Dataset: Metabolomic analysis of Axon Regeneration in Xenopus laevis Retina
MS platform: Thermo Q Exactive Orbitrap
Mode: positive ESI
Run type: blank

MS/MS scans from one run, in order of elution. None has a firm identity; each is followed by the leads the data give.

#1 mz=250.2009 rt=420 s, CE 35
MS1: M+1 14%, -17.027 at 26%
57.0343/1.000 C3H5O+ loss of C9H23NO3|59.0499/0.353 C3H7O+ loss of C9H21NO3|157.1222/0.344 C9H17O2+ loss of C3H11NO2|233.1748/0.334 C12H25O4+ loss of NH3|101.0601/0.227 C5H9O2+ loss of C7H19NO2|99.0809/0.222 C6H11O+ loss of C6H17NO3|
115.0756/0.156 C6H11O2+ loss of C6H17NO2|81.0534/0.128|145.8639/0.118|210.7554/0.115|131.0415/0.113|62.0757/0.111|
110.1174/0.106|140.8748/0.102|54.9672/0.087|50.0303/0.081
Annotation?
Likely formula C12H24O4 ([M+NH4]+, ion C12H28NO4+). (p = 0.83)

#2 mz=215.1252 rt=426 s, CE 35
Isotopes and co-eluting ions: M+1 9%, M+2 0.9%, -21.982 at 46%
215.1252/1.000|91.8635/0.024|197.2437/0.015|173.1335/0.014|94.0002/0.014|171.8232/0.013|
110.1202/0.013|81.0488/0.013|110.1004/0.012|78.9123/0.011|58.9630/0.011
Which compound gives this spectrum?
Ion formula C9H20NaO4+; adduct and structure open. Another ion of the same compound would help confirm this.

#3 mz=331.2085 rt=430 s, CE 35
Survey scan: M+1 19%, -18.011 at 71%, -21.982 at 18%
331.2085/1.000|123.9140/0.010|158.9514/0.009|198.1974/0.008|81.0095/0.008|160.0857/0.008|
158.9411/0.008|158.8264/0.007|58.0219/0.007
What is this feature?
Ion formula C15H32NaO6+; adduct and structure open. Another ion of the same compound would help confirm this.

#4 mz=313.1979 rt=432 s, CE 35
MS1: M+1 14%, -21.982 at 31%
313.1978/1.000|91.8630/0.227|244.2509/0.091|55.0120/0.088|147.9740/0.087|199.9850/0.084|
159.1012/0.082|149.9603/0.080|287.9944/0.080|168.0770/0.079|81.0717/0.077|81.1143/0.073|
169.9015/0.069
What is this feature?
Ion formula C15H30NaO5+; adduct and structure open. Another ion of the same compound would help confirm this.

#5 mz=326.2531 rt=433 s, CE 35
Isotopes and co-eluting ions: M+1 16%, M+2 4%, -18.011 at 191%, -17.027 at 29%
59.0499/1.000 C3H7O+|117.0911/0.282 C6H13O2+|309.2266/0.177|57.0343/0.118 C3H5O+|324.3979/0.068|247.7715/0.059|
194.9244/0.052|54.9675/0.046|61.8984/0.041
Best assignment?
Likely PPG (5), CC(O)COC(C)COC(C)COC(C)COC(C)CO or a close isomer (C15H32O6, [M+NH4]+). Class: Organooxygen compounds. (p = 0.88).
Ranked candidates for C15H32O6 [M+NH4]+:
PPG (5), CC(O)COC(C)COC(C)COC(C)COC(C)CO, p=35%
OCCCOCCCOCCCOCCCOCCCO, p=9%
CC(O)COCC(C)OC(C)COCC(C)OC(C)CO, p=3%
something else, p=53%

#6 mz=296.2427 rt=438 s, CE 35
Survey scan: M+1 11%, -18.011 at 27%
59.0499/1.000 C3H7O+|251.1849/0.881 C12H27O5+ loss of C2H7N|117.0912/0.540 C6H13O2+ loss of C8H21NO3|87.0445/0.148 C4H7O2+|175.1325/0.137|135.1015/0.052 C6H15O3+ loss of C8H19NO2|
57.0341/0.050 C3H5O+|255.1564/0.041|249.9366/0.033|151.9934/0.028|233.1488/0.028|158.8443/0.027|
100.0760/0.027|152.0949/0.026|62.0433/0.026|65.9522/0.025|62.9770/0.024|51.0241/0.020
Best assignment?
Tentative composition C14H34NO5+. (p = 0.71).
Ranked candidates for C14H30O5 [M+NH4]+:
CCOCC(C)OCC(C)OCC(C)OCC(C)O, p=27%
2-[2-[2-(2-ethoxypropoxy)propoxy]propoxy]propan-1-ol, CCOC(C)COC(C)COC(C)COC(C)CO, p=8%
CCOCCCOCCCOCCCOCCCO (in silico), p=3%
something else, p=62%

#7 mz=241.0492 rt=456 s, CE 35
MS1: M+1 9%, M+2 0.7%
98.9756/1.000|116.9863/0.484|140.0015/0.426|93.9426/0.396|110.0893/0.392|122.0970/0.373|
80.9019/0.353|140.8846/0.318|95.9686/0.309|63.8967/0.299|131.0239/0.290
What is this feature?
Likely inorganic or metal-containing ion. (p = 0.65)

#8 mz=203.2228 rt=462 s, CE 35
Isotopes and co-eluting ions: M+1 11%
112.1123/1.000|129.1386/0.917 C7H17N2+ loss of C3H10N2|203.2228/0.248 precursor|84.0813/0.193 C5H10N+ loss of C5H17N3|58.0659/0.082 C3H8N+ loss of C7H19N3|72.0815/0.049 C4H10N+ loss of C6H17N3
What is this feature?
Ion formula C10H27N4+; adduct and structure open. (p = 1.00)

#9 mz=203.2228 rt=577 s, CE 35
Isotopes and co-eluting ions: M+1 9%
112.1123/1.000|129.1386/0.879 C7H17N2+ loss of C3H10N2|203.2229/0.186 precursor|84.0813/0.139 C5H10N+ loss of C5H17N3|72.0814/0.059 C4H10N+ loss of C6H17N3|58.0658/0.059 C3H8N+ loss of C7H19N3|
145.9369/0.012|196.7699/0.012|123.0735/0.012|91.8630/0.012|60.0310/0.012|127.9756/0.011|
91.9262/0.011
Which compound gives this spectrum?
Ion formula C10H27N4+; adduct and structure open. Class: Organonitrogen compounds. (p = 1.00)

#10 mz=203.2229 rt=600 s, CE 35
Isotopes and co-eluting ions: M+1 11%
129.1386/1.000 C7H17N2+ loss of C3H10N2|112.1123/0.756|203.2229/0.268 precursor|84.0813/0.101 C5H10N+ loss of C5H17N3|58.0659/0.063 C3H8N+ loss of C7H19N3|72.0814/0.032
What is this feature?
Likely formula C10H26N4 ([M+H]+, ion C10H27N4+). Class: Organonitrogen compounds. (p = 1.00).
Ranked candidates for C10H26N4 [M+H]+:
Spermine, NCCCNCCCCNCCCN, p=30%
something else, p=70%

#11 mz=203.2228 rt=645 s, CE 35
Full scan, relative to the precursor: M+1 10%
112.1123/1.000|129.1386/0.853 C7H17N2+ loss of C3H10N2|84.0813/0.171 C5H10N+ loss of C5H17N3|203.2229/0.168 precursor|58.0659/0.090 C3H8N+ loss of C7H19N3|72.0814/0.052 C4H10N+ loss of C6H17N3
Best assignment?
Ion formula C10H27N4+; adduct and structure open. (p = 1.00)

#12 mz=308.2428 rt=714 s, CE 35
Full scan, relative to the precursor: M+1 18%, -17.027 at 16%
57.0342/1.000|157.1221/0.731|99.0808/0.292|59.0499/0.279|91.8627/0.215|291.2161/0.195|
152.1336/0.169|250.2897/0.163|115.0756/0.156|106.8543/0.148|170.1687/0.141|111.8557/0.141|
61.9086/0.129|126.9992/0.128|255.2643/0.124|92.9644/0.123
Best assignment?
Precursor loses NH3 to 291.2161. By mass alone: 99.0808 C6H11O+. Formula: undetermined. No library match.

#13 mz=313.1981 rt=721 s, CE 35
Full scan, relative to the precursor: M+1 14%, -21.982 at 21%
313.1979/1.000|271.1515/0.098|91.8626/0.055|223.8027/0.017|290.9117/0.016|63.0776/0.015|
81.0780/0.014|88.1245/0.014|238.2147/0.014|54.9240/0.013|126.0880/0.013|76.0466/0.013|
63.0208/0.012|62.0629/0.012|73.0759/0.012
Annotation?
Precursor loses C3H6 to 271.1515. By mass alone: 73.0759 C3H9N2+. Formula: undetermined. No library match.

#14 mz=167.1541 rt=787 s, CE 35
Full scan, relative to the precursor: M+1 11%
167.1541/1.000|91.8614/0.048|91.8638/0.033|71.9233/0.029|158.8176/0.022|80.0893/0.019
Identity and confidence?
Tentative composition C10H19N2+.

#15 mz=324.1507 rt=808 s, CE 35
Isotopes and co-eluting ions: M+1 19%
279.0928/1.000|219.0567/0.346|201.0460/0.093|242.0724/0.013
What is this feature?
Tentative composition C20H23NOP+.
